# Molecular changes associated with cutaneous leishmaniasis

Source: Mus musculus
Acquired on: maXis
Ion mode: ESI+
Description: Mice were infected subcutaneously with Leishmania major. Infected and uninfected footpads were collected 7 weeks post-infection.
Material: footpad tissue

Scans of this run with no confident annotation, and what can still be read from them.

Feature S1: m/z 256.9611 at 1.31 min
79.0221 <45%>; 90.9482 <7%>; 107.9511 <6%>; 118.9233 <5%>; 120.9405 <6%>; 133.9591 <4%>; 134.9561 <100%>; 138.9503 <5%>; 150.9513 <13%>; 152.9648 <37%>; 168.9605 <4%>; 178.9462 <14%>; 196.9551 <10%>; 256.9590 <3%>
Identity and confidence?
Likely inorganic or metal-containing ion. Confidence 0.80.

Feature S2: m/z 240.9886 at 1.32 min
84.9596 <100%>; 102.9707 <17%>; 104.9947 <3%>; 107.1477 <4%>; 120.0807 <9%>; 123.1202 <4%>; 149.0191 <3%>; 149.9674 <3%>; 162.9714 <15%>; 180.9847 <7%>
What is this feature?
Likely inorganic or metal-containing ion. Confidence 0.80.

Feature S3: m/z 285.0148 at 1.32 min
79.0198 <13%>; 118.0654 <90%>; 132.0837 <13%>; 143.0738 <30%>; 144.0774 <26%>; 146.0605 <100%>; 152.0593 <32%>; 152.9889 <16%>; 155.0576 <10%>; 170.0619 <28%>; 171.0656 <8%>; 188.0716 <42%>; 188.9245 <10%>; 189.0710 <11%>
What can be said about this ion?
Formula candidates: C7H14N2O4PS2+ (score 0.61, explains 100%). The first would be C7H13N2O4PS2 as [M+H]+. Assuming C7H14N2O4PS2+: fragments: 155.0576 C3H12N2O3P+, 132.0837 C6H14NS+.

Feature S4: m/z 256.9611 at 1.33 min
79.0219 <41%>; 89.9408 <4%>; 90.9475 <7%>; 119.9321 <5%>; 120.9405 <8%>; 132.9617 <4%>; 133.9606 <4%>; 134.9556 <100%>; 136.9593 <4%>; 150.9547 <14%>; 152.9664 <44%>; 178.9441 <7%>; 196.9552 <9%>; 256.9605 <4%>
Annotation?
Likely inorganic or metal-containing ion. Confidence 0.80.

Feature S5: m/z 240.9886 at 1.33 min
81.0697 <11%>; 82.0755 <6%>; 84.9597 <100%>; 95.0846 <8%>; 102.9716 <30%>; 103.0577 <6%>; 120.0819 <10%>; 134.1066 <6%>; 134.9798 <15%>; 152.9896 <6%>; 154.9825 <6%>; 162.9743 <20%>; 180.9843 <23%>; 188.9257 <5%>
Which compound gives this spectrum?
Likely inorganic or metal-containing ion. Confidence 0.80.

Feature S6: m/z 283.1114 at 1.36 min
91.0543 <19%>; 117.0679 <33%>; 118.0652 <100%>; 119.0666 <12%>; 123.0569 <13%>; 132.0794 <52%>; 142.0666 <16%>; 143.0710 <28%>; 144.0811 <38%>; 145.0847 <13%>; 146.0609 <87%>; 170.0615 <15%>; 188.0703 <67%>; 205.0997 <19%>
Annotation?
Formula candidates: C13H19N2O3S+ (score 0.27, explains 90%).

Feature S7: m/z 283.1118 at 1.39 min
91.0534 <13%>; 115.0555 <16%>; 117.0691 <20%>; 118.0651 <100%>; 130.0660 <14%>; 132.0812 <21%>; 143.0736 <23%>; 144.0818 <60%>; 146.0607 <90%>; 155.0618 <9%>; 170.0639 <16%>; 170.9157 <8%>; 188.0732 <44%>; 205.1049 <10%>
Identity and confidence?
Formula candidates: C13H19N2O3S+ (score 0.34, explains 97%).

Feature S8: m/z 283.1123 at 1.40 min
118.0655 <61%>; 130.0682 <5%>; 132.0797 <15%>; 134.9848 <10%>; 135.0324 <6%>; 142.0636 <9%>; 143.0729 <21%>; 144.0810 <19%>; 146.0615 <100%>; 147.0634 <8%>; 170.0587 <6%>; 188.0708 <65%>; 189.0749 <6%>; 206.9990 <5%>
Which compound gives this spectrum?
Formula candidates: C13H19N2O3S+ (score 0.13, explains 84%).
